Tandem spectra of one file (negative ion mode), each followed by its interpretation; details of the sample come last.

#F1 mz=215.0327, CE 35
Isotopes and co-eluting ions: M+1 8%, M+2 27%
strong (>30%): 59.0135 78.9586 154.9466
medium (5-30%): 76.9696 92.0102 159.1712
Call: Tentative composition C5H12O7P-. Some main peaks are unassigned, so the spectrum may be mixed. RT = 8.7 min

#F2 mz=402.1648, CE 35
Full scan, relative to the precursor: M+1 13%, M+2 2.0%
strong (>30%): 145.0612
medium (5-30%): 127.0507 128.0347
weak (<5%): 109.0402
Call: Small ions: 145.0612 C5H9N2O3-, 128.0347 C5H6NO3-, 127.0507 C5H7N2O2-. RT = 8.5 min

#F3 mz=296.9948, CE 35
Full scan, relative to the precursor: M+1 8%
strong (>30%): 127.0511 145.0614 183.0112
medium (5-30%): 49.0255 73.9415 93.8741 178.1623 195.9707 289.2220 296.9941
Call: No confident match or formula. RT = 8.5 min

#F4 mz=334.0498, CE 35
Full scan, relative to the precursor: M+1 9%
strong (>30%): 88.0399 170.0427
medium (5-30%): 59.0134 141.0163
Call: Small ions: 88.0399 C3H6NO2-, 59.0134 C2H3O2-. RT = 8.0 min

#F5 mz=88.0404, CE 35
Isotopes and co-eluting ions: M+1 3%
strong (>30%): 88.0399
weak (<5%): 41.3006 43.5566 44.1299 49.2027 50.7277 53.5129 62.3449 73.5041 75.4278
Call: Ion formula C3H6NO2-; adduct and structure open. This scan alone may not settle the call. RT = 9.0 min

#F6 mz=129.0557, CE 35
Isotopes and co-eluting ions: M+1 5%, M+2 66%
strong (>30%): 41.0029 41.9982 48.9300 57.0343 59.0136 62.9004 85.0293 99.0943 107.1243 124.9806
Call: Ion formula C6H9O3-; adduct and structure open. Some main peaks are unassigned, so the spectrum may be mixed. RT = 8.9 min

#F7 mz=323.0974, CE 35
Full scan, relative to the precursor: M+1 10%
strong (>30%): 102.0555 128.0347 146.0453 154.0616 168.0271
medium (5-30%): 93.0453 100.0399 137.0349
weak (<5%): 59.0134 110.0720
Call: Small ions: 154.0616 C6H8N3O2-, 146.0453 C5H8NO4-, 128.0347 C5H6NO3-, 102.0555 C4H8NO2-, 100.0399 C4H6NO2-, 93.0453 C5H5N2-. RT = 9.0 min

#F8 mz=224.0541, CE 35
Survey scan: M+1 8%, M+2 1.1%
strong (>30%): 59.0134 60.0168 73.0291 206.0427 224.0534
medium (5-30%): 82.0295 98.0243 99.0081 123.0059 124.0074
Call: Losses from the precursor: H2O to 206.0427. Small ions: 99.0081 C4H3O3-, 98.0243 C4H4NO2-, 82.0295 C4H4NO-, 73.0291 C3H5O2-, 59.0134 C2H3O2-. RT = 8.4 min

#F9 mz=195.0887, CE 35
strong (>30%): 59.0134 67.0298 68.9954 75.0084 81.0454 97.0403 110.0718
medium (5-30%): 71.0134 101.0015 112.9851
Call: Small ions: 110.0718 C5H8N3-, 97.0403 C4H5N2O-, 81.0454 C4H5N2-, 75.0084 C2H3O3-, 67.0298 C3H3N2-, 59.0134 C2H3O2-. The spectrum may be mixed. RT = 8.4 min

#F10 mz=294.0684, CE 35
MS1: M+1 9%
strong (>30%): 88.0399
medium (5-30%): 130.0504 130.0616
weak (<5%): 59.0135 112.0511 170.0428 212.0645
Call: Small ions: 130.0504 C5H8NO3-, 88.0399 C3H6NO2-. RT = 8.0 min

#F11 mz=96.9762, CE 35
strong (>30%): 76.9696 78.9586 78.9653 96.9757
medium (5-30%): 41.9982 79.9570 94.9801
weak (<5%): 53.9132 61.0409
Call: Likely inorganic or metal-containing ion. RT = 8.9 min

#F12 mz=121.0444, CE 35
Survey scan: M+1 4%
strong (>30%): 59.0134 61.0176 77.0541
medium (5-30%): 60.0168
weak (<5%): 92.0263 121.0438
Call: Losses from the precursor: CO2 to 77.0541. RT = 8.1 min

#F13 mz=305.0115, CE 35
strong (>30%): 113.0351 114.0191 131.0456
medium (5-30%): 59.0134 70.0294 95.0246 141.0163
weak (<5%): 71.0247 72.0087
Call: Small ions: 114.0191 C4H4NO3-, 95.0246 C4H3N2O-, 70.0294 C3H4NO-, 59.0134 C2H3O2-. Formula candidates: C8H10N4O5PS-, score 0.24; C9H10ClN4O4S-, score 0.09. RT = 8.6 min

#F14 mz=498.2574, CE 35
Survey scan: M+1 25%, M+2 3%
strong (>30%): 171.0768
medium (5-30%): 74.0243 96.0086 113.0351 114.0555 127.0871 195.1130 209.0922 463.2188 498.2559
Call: Losses from the precursor: H2O + NH3 to 463.2188. Formula candidates: C22H36N5O8-, score 0.58. Top candidate: [M-H]- of C22H37N5O8. If C22H36N5O8-: main product ions: 463.2188 C22H31N4O7-, 209.0922 C10H13N2O3-, 195.1130 C10H15N2O2-, 171.0768 C7H11N2O3-, 127.0871 C6H11N2O-, 114.0555 C5H8NO2-, 113.0351 C4H5N2O2-, 96.0086 C4H2NO2-, 74.0243 C2H4NO2-. RT = 8.3 min

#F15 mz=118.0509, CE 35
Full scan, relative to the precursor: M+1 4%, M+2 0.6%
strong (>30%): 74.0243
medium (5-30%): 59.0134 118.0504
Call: Tentatively threonine, CC(O)C(N)C(=O)O (C4H9NO3, [M-H]-). Class: Carboxylic acids and derivatives. RT = 8.2 min.
Chance of each structure for C4H9NO3 [M-H]-: threonine, CC(O)C(N)C(=O)O, p=0.70; none of these, p=0.30
Assigned peaks: m/z 118.0504 precursor; m/z 74.0243 C2H4NO2- (C2H4O lost); m/z 59.0134 C2H3O2- (C2H5NO lost)

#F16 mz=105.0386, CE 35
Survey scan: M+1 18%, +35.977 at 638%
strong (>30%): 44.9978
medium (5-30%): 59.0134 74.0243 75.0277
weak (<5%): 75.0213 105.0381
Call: Ion C3H6NO3-, likely [M-H]- of C3H7NO3; structure open. What was isolated is the M+1 isotope of that ion. RT = 8.5 min

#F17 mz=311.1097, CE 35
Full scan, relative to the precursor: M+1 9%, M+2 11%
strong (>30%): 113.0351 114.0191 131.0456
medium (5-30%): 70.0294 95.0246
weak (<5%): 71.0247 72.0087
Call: Losses from the precursor: C6H12O6 to 131.0456. Small ions: 114.0191 C4H4NO3-, 113.0351 C4H5N2O2-, 95.0246 C4H3N2O-, 70.0294 C3H4NO-. RT = 8.6 min

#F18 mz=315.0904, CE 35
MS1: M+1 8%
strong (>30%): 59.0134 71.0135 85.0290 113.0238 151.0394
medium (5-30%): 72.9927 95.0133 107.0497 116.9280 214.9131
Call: Formula candidates: C14H19O6S-, score 0.51. Top candidate: [M-H]- of C14H20O6S. If C14H19O6S-: peaks explained: 151.0394 C8H7O3-, 113.0238 C5H5O3-, 107.0497 C7H7O-, 95.0133 C5H3O2-, 85.0290 C4H5O2-, 72.9927 C2HO3-, 71.0135 C3H3O2-, 59.0134 C2H3O2-. RT = 8.1 min

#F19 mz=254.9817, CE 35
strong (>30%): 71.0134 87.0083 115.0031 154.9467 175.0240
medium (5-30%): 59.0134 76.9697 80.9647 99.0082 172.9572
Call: Ion C6H7O9S-, likely [M-H]- of C6H8O9S; structure open. The spectrum may be mixed. RT = 8.8 min.
Chance of each structure for C6H8O9S [M-H]-: Ascorbic acid 3-sulfate, O=C1OC(C(O)CO)C(OS(=O)(=O)O)=C1O, p=0.11; ascorbic acid 2-sulfate, O=C1OC(C(O)CO)C(O)=C1OS(=O)(=O)O, p=0.11; none of these, p=0.78
Assigned peaks: m/z 175.0240 C6H7O6- (SO3 lost); m/z 115.0031 C4H3O4-; m/z 99.0082 C4H3O3-; m/z 87.0083 C3H3O3-; m/z 80.9647 HO3S-; m/z 76.9697 CHO2S-; m/z 71.0134 C3H3O2-; m/z 59.0134 C2H3O2-

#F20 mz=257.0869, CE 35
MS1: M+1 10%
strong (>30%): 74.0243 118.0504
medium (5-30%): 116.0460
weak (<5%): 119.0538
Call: Small ions: 118.0504 C4H8NO3-, 74.0243 C2H4NO2-. Possible markers: 74.0243 (glycinate). RT = 8.2 min

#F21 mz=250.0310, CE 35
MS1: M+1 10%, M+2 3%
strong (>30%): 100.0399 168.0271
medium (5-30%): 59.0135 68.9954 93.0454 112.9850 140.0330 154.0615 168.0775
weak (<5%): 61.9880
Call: Probably not a sample metabolite as such: salt cluster ion, C7H10NO6Na2-. RT = 9.0 min

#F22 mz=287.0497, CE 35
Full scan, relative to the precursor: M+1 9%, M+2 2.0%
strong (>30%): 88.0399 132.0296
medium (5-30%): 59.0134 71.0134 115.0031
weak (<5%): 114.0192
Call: Small ions: 115.0031 C4H3O4-, 88.0399 C3H6NO2-, 71.0134 C3H3O2-, 59.0134 C2H3O2-. RT = 9.1 min

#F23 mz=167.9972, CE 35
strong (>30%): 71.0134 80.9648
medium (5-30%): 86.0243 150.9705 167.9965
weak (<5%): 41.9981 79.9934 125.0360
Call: [M-H]- of C3H7NO5S, probably cysteic acid, NC(CS(=O)(=O)O)C(=O)O. Class: Carboxylic acids and derivatives. RT = 8.7 min.
Chance of each structure for C3H7NO5S [M-H]-: cysteic acid, NC(CS(=O)(=O)O)C(=O)O, p=0.80; none of these, p=0.20
Assigned peaks: m/z 167.9965 precursor; m/z 150.9705 C3H3O5S- (NH3 lost); m/z 86.0243 C3H4NO2- (H2O3S lost); m/z 80.9648 HO3S- (C3H5NO2 lost); m/z 71.0134 C3H3O2- (H3NO3S lost)

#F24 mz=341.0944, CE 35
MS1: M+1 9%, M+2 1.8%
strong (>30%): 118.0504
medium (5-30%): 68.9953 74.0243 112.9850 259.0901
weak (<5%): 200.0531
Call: Small ions: 118.0504 C4H8NO3-, 74.0243 C2H4NO2-. Possible markers: 74.0243 (glycinate). Formula candidates: C18H14FN2O4-, score 0.18. RT = 8.2 min

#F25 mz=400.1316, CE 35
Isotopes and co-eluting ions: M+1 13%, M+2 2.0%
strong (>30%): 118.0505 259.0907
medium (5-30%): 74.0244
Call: Small ions: 118.0505 C4H8NO3-, 74.0244 C2H4NO2-. Possible markers: 74.0244 (glycinate). RT = 8.2 min

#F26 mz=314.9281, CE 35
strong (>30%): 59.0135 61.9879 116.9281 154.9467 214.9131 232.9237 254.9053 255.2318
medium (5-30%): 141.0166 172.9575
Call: Likely inorganic or metal-containing ion. RT = 8.8 min

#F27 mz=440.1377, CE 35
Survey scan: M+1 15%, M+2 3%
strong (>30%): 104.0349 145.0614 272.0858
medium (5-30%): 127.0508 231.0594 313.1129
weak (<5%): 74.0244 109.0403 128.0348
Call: Small ions: 145.0614 C5H9N2O3-, 127.0508 C5H7N2O2-, 104.0349 C3H6NO3-. RT = 8.5 min

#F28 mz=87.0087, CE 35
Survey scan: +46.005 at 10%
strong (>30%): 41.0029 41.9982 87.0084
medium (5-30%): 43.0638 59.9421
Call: Ion formula C3H3O3-; adduct and structure open. RT = 8.8 min

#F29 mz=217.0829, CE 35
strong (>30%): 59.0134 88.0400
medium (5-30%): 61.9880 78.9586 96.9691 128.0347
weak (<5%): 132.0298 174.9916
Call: Ion C8H13N2O5-, likely [M-H]- of C8H14N2O5; structure open. Class: Carboxylic acids and derivatives. The spectrum may be mixed. RT = 9.0 min.
Chance of each structure for C8H14N2O5 [M-H]-: Alanine glutamate, CC(N)C(=O)NC(CCC(=O)O)C(=O)O, p=0.22; CC(=O)OCC(NC(=O)C(C)N)C(=O)O (in silico), p=0.13; none of these, p=0.65
Assigned peaks: m/z 128.0347 C5H6NO3- (C3H7NO2 lost); m/z 88.0400 C3H6NO2-; m/z 59.0134 C2H3O2-

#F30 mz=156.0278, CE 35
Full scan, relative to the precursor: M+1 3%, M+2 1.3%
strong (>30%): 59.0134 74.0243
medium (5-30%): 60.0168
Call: Tentative composition C4H7NNaO4-. This ion alone may not settle the call. RT = 8.3 min.
Assigned peaks: m/z 74.0243 C2H4NO2- (C2H3NaO2 lost); m/z 59.0134 C2H3O2- (C2H4NNaO2 lost)

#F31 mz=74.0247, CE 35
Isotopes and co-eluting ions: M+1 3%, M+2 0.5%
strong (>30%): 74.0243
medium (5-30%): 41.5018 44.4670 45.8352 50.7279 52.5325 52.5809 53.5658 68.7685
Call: Ion formula C2H4NO2-; adduct and structure open. Possibly formed in the source. RT = 8.1 min

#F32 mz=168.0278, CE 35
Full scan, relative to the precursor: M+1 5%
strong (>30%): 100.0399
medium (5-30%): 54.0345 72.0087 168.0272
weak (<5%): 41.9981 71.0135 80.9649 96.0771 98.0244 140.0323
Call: [M+Na-2H]- of C5H9NO4, probably glutamic acid, NC(CCC(=O)O)C(=O)O. This ion alone may not settle the call. RT = 8.9 min.
Assigned peaks: m/z 168.0272 precursor; m/z 140.0323 C4H7NNaO3- (CO lost); m/z 100.0399 C4H6NO2- (CHNaO2 lost); m/z 72.0087 C2H2NO2- (C3H5NaO2 lost); m/z 54.0345 C3H4N-

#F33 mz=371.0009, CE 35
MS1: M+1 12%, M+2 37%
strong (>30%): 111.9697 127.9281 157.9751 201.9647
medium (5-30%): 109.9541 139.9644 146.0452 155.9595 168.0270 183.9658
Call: Likely inorganic or metal-containing ion. RT = 9.0 min

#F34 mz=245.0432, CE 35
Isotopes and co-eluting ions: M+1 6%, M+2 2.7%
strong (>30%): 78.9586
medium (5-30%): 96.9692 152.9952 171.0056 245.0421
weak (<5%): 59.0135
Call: Tentatively glycero-3-phospho-(1'-glycerol), O=P(O)(OCC(O)CO)OCC(O)CO (C6H15O8P, [M-H]-). RT = 8.3 min.
Chance of each structure for C6H15O8P [M-H]-: glycero-3-phospho-(1'-glycerol), O=P(O)(OCC(O)CO)OCC(O)CO, p=0.63; bis(1,3-dihydroxypropan-2-yl) hydrogen phosphate, O=P(O)(OC(CO)CO)OC(CO)CO, p=0.10; O=P(O)(OCC(O)CO)OC(CO)CO, p=0.04; none of these, p=0.23
Assigned peaks: m/z 245.0421 precursor; m/z 171.0056 C3H8O6P- (C3H6O2 lost); m/z 152.9952 C3H6O5P- (C3H8O3 lost); m/z 96.9692 H2O4P-; m/z 78.9586 O3P-

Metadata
Organism: Homo sapiens
Mass spectrometer: Thermo Orbitrap Fusion Lumos Tribrid
Study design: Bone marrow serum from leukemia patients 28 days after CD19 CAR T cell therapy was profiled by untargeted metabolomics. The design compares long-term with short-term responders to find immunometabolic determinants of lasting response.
Method: HILIC negative
Treatment: CD19 CAR T cell therapy
Material: bone marrow serum
Time: day 28 after CAR T infusion
Clinical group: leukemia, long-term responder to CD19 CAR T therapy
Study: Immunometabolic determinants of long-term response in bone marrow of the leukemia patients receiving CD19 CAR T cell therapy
